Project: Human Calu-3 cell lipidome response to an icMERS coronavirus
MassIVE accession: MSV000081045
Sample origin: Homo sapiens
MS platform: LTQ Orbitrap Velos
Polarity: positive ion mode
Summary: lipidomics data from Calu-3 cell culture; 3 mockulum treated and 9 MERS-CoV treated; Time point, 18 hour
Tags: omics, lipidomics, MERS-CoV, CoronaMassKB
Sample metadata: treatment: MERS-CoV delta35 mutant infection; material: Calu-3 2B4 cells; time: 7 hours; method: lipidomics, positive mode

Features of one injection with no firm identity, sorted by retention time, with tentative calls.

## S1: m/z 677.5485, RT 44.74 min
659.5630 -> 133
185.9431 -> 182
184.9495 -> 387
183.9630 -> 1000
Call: Likely inorganic or metal-containing ion.

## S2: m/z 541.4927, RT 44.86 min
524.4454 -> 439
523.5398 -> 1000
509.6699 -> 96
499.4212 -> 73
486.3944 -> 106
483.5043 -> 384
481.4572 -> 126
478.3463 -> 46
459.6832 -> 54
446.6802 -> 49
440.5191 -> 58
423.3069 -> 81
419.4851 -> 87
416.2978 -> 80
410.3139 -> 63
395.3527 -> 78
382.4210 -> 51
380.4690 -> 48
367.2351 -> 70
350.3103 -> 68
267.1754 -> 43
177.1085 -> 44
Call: Best ion formula, uncertain: C32H65N2O4+. This scan alone may not settle the call. Some main peaks are unassigned, so the spectrum may be mixed.

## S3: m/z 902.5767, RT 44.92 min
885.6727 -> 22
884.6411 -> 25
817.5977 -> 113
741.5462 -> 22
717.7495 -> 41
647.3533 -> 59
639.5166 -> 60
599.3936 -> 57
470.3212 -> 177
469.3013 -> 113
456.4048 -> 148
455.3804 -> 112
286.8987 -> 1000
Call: Best ion formula, uncertain: C47H85NO13P+. This ion alone may not settle the call.

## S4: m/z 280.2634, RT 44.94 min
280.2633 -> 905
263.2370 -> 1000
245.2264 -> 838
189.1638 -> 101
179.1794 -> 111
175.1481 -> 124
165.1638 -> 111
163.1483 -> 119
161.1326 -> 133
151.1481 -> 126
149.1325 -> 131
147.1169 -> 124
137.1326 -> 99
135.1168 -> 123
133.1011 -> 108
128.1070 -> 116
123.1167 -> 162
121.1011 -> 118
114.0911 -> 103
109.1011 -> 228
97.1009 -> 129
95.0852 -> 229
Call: Tentatively the lipid FA 18:2 amide (C18H33NO, [M+H]+).
Fragment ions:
  95.0852: C7H11+
  97.1009: C7H13+
  109.1011: C8H13+
  114.0911: C6H12NO+
  121.1011: C9H13+
  123.1167: C9H15+
  128.1070: C7H14NO+
  133.1011: C10H13+
  135.1168: C10H15+
  137.1326: C10H17+
  147.1169: C11H15+
  149.1325: C11H17+
  151.1481: C11H19+
  163.1483: C12H19+
  165.1638: C12H21+
  179.1794: C13H23+
  245.2264: C18H29+ (loss of H2O + NH3)
  263.2370: C18H31O+ (loss of NH3)
  280.2633: C18H34NO+ (precursor)

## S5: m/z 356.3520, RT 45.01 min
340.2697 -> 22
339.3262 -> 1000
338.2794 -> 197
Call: C22H46NO2+; most likely C22H42O2 as [M+NH4]+. No structure assigned.
Fragment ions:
  339.3262: C22H43O2+ (loss of NH3)

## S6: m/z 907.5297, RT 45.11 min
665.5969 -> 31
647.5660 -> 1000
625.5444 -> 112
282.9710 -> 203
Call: C47H81NaO13P+; most likely C47H81O13P as [M+Na]+. No structure assigned. This scan alone may not settle the call.

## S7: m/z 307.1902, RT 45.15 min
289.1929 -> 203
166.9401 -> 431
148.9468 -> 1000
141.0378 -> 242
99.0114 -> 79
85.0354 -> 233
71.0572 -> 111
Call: Composition C18H27O4+; not identified further. This scan alone may not settle the call. Some main peaks are unassigned, so the spectrum may be mixed.

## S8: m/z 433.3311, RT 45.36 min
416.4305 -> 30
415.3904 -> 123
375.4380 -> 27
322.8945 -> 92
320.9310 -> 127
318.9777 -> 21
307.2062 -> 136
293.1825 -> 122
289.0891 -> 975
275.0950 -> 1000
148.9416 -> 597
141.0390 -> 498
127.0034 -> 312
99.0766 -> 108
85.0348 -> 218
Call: Best ion formula, uncertain: C27H45O4+. This scan alone may not settle the call. Some main peaks are unassigned, so the spectrum may be mixed.

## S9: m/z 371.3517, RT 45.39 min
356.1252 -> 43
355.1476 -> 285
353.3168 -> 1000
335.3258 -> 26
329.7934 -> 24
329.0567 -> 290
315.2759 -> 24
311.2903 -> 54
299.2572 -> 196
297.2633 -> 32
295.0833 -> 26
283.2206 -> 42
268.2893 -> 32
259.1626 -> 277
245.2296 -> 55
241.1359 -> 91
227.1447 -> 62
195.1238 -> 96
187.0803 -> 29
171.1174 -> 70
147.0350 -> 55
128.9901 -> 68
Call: Best ion formula, uncertain: C23H47O3+. This ion alone may not settle the call. Some main peaks are unassigned, so the spectrum may be mixed.

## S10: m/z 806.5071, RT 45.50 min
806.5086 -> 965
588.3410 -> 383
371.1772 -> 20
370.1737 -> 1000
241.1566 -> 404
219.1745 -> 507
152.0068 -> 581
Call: Tentatively CC(C)Cc1cc(Cn2c(=O)n(Cc3cc(CC(C)C)c(O)c(C(C)(C)C)c3)c(=O)n(Cc3cc(CC(C)C)c(O)c(C(C)(C)C)c3)c2=O)cc(C(C)(C)C)c1O or a related isomer (C48H69N3O6, [M+Na]+).
Fragment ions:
  152.0068: C3H3N3NaO3+
  219.1745: C15H23O+
  241.1566: C15H22NaO+
  370.1737: C18H25N3NaO4+
  806.5086: C48H69N3NaO6+ (precursor)
Possible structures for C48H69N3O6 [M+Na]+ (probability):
  Irganox 3114, CC(C)(C)c1cc(Cn2c(=O)n(Cc3cc(C(C)(C)C)c(O)c(C(C)(C)C)c3)c(=O)n(Cc3cc(C(C)(C)C)c(O)c(C(C)(C)C)c3)c2=O)cc(C(C)(C)C)c1O 0.30
  CC(C)Cc1cc(Cn2c(=O)n(Cc3cc(CC(C)C)c(O)c(C(C)(C)C)c3)c(=O)n(Cc3cc(CC(C)C)c(O)c(C(C)(C)C)c3)c2=O)cc(C(C)(C)C)c1O 0.03
  something else 0.67

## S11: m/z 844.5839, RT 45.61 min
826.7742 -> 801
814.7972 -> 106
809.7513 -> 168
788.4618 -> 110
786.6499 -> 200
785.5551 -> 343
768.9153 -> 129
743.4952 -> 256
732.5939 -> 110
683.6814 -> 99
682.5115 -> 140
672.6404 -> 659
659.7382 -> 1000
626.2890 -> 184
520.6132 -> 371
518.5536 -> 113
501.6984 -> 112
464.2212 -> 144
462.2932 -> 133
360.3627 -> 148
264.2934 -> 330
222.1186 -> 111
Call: Best ion formula, uncertain: C49H83NO8P+.

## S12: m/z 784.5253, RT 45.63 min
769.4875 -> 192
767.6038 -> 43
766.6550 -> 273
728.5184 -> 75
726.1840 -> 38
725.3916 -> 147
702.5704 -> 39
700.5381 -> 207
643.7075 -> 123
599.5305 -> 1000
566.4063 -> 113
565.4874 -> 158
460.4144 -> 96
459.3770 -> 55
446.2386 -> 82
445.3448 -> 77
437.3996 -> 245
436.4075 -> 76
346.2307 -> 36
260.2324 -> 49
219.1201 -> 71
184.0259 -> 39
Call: Best ion formula, uncertain: C48H70N3O6+. This ion alone may not settle the call.
Fragment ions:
  260.2324: C13H30N3O2+
  437.3996: C28H53O3+
  460.4144: C30H54NO2+
  565.4874: C38H63NO2+•
  566.4063: C35H54N2O4+•
  599.5305: C42H67N2+

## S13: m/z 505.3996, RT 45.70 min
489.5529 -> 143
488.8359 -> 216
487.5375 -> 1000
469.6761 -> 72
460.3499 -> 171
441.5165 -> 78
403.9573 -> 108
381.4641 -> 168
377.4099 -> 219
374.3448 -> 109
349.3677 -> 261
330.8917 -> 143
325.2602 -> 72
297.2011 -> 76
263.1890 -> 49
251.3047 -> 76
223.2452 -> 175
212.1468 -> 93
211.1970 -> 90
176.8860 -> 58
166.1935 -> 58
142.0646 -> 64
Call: Best ion formula, uncertain: C30H53N2O4+. This scan alone may not settle the call.

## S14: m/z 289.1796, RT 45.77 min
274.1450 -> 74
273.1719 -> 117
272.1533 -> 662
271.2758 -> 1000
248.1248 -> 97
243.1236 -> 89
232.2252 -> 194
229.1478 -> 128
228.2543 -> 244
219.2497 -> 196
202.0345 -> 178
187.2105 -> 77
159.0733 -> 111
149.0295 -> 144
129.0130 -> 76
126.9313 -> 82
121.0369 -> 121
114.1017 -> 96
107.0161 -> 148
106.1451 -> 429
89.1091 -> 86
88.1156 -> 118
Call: Best ion formula, uncertain: C18H25O3+. This scan alone may not settle the call. Some main peaks are unassigned, so the spectrum may be mixed.

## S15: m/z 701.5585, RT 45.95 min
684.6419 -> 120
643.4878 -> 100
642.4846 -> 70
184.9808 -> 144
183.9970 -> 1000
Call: Best ion formula, uncertain: C39H78N2O6P+. This scan alone may not settle the call. Some main peaks are unassigned, so the spectrum may be mixed.
